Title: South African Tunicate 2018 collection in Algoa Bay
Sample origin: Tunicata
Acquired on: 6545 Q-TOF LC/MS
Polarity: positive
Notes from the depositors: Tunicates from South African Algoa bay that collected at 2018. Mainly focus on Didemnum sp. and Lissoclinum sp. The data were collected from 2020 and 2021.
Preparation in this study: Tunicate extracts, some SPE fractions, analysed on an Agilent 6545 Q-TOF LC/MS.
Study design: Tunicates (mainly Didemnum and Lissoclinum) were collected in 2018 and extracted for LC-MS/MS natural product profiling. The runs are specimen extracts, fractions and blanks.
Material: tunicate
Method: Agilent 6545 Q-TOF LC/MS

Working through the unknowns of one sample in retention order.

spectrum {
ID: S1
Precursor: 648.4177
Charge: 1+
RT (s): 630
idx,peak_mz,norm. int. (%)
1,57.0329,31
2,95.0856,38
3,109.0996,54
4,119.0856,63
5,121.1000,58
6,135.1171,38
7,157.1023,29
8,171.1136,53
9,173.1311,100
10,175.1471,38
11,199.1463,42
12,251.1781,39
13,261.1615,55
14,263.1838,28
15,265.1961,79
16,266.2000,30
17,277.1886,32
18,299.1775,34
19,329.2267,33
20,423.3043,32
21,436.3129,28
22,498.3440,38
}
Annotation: Small ions: 173.1311 C13H17+, 135.1171 C10H15+, 121.1000 C9H13+, 119.0856 C9H11+, 95.0856 C7H11+, 57.0329 C3H5O+. No formula scored well. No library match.

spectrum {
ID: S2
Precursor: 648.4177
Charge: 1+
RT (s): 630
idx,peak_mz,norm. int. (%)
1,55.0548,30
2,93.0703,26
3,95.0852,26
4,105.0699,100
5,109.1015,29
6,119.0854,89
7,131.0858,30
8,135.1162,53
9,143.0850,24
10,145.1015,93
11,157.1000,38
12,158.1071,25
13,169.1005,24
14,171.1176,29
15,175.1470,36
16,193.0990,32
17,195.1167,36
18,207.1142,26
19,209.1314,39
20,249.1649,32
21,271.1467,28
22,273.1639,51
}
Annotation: Small ions: 157.1000 C12H13+, 145.1015 C11H13+, 135.1162 C10H15+, 131.0858 C10H11+, 119.0854 C9H11+, 109.1015 C8H13+, 105.0699 C8H9+, 55.0548 C4H7+. No formula scored well. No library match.

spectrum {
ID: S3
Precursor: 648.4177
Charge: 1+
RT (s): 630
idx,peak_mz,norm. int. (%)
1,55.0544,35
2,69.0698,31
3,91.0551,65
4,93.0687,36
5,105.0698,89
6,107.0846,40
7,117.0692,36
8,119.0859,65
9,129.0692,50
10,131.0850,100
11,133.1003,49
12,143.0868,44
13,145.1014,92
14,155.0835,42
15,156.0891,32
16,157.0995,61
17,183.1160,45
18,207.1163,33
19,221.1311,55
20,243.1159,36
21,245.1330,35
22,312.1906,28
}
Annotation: Small ions: 145.1014 C11H13+, 133.1003 C10H13+, 131.0850 C10H11+, 129.0692 C10H9+, 119.0859 C9H11+, 107.0846 C8H11+, 105.0698 C8H9+, 93.0687 C7H9+. No formula scored well. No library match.

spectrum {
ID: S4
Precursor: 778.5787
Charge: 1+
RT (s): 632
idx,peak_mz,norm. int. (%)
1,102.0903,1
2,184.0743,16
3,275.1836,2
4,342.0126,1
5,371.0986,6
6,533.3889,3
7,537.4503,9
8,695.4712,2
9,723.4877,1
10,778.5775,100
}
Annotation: Tentative composition C45H81NO7P+. This scan alone may not settle the call.

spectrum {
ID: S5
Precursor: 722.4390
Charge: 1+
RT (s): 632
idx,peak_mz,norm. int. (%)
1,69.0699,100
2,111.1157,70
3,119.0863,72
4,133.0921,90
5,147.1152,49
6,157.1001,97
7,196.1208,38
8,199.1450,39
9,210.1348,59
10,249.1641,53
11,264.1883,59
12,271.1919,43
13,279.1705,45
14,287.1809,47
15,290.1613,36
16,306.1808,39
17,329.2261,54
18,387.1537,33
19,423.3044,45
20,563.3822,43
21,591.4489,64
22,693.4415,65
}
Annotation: Small ions: 157.1001 C12H13+, 111.1157 C8H15+, 69.0699 C5H9+. No formula scored well. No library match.

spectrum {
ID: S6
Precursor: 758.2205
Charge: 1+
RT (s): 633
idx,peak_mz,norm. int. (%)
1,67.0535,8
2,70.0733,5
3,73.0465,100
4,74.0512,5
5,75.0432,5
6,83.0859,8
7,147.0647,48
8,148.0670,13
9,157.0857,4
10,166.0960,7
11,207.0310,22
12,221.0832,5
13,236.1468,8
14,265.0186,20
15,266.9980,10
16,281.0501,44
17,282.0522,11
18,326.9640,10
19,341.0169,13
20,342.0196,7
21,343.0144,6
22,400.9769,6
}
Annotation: Reads as siloxane background ion.

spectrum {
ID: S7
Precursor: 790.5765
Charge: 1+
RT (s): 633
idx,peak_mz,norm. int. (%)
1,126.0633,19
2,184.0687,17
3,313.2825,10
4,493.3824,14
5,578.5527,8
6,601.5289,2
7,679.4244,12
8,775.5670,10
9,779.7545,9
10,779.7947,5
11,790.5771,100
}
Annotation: Tentative composition C46H81NO7P+. This scan alone may not settle the call.

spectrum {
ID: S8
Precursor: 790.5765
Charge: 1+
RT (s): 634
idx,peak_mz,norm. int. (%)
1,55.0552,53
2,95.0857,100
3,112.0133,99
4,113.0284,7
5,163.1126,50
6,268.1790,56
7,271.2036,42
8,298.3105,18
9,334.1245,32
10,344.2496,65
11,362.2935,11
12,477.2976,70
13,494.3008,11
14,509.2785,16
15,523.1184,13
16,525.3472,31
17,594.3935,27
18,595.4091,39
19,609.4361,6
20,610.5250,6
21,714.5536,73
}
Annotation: Tentative composition C46H81NO7P+. This scan alone may not settle the call.

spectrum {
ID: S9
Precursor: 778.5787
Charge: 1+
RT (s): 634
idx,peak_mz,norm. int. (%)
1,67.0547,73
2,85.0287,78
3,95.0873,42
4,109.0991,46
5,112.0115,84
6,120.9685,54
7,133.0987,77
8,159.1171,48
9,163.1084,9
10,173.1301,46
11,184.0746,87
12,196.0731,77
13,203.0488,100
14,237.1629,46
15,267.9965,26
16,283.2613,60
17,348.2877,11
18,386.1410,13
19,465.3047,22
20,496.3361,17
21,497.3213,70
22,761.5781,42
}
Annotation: Tentative composition C45H81NO7P+.

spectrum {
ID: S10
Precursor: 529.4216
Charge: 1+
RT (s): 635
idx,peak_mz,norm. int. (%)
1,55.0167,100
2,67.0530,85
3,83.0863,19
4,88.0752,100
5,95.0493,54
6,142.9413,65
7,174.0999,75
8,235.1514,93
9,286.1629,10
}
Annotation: Likely formula C32H58O4 ([M+Na]+, ion C32H58NaO4+). This ion alone may not settle the call.

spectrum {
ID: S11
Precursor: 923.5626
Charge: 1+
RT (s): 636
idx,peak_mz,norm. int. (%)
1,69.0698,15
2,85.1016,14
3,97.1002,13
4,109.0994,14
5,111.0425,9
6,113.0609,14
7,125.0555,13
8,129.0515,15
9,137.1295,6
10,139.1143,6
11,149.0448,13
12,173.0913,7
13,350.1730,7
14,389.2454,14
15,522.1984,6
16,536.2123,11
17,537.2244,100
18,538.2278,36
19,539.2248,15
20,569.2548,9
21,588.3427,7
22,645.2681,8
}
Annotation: Small ions: 173.0913 C7H13N2O3+, 97.1002 C7H13+, 85.1016 C6H13+, 69.0698 C5H9+. No formula scored well. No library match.

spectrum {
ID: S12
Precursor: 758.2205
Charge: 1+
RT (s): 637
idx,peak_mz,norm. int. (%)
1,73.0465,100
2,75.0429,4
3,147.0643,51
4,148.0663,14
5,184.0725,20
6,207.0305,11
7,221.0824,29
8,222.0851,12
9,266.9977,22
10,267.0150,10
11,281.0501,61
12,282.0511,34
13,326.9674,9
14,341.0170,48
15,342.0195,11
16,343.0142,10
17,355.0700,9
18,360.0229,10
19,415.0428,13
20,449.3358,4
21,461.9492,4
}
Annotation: Reads as siloxane background ion.

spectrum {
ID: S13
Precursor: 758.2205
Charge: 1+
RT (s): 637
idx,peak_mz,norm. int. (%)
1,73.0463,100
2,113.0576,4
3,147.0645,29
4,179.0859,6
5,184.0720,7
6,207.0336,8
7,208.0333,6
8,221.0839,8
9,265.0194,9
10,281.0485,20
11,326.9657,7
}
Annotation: Reads as siloxane background ion.

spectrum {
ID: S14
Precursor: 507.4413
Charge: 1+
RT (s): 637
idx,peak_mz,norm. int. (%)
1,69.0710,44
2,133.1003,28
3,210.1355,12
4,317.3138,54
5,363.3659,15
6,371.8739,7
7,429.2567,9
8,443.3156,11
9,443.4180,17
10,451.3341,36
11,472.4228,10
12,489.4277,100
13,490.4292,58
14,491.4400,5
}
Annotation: Mass differences fit H2O to 489.4277. Assigned ions: 489.4277 C32H57O3+, 133.1003 C10H13+. Tentative composition C32H59O4+. Much of the strong signal is not assigned to this ion.

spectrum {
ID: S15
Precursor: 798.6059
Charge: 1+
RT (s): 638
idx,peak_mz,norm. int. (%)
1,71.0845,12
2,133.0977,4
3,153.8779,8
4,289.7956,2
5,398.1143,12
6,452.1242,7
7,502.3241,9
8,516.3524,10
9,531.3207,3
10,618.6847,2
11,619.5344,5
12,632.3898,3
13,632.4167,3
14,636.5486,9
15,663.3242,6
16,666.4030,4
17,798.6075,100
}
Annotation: Mass differences fit C6H10O5 to 636.5486. Main product ions: 516.3524 C27H50NO8+, 71.0845 C5H11+. Tentative composition C43H85NNaO10+.

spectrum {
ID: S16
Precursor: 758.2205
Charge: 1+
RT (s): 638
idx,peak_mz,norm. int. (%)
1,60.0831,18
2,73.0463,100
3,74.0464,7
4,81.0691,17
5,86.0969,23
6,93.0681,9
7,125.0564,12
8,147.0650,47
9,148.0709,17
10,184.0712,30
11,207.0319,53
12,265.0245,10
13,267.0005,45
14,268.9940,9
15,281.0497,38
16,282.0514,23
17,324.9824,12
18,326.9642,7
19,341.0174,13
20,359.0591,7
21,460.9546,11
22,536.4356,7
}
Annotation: Reads as siloxane background ion.

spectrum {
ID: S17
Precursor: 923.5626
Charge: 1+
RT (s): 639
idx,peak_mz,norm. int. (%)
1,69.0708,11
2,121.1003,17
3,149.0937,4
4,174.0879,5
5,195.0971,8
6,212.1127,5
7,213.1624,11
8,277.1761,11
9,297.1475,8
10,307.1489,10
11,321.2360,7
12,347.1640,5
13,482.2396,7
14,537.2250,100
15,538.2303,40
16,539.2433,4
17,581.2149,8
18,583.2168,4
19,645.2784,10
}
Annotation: Tentative composition C48H85NaO13P+.

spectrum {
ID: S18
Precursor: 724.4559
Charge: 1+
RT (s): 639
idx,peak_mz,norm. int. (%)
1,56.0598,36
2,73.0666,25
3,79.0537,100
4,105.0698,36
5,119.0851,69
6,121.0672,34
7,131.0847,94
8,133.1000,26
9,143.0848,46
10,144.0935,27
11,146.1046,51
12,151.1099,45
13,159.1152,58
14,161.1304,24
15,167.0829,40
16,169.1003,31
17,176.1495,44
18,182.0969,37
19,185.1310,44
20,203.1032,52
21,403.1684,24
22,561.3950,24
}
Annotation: Small ions: 169.1003 C13H13+, 143.0848 C11H11+, 133.1000 C10H13+, 131.0847 C10H11+, 119.0851 C9H11+, 105.0698 C8H9+, 79.0537 C6H7+. No formula scored well. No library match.

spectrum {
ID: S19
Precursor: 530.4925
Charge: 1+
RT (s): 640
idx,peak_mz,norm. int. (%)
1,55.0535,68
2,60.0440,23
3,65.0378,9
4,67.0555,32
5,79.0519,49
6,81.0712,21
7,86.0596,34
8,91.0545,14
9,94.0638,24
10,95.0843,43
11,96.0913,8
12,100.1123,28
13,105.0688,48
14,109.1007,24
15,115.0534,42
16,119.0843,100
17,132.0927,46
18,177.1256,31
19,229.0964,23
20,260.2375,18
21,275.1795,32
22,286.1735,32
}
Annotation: Tentative composition C35H64NO2+. This scan alone may not settle the call.

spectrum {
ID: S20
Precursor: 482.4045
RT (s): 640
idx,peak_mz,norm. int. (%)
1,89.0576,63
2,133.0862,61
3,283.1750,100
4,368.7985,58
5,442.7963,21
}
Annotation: Likely formula C25H52O7 ([M+NH4]+, ion C25H56NO7+). Class: Organooxygen compounds. This scan alone may not settle the call.
Chance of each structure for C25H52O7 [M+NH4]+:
CCCCCCCCCCCCCOCCOCCOCCOCCOCCOCCO 25%
CCCCCCCCCCCC(C)OCCOCCOCCOCCOCCOCCO (in silico) 5%
not listed 70%

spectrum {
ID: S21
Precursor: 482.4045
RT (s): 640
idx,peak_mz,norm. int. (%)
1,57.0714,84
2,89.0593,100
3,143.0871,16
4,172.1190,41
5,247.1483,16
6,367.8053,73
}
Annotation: The ion is C25H56NO7+. This scan alone may not settle the call. Much of the strong signal is not assigned to this ion.

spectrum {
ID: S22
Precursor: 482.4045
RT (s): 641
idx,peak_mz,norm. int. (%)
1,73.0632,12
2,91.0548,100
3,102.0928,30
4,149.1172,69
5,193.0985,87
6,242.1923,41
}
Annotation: The ion is C25H56NO7+. This scan alone may not settle the call.
